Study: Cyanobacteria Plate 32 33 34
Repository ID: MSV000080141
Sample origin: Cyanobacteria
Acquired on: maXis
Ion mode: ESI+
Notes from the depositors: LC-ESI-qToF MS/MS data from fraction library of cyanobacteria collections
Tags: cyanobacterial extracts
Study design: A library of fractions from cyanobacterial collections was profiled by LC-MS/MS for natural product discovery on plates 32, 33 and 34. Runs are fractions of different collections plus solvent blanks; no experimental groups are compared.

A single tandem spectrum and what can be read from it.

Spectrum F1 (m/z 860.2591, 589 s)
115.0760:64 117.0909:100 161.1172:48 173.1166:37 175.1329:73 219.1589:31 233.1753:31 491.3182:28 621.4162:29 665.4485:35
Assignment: Small ions: 115.0760 C6H11O2+.
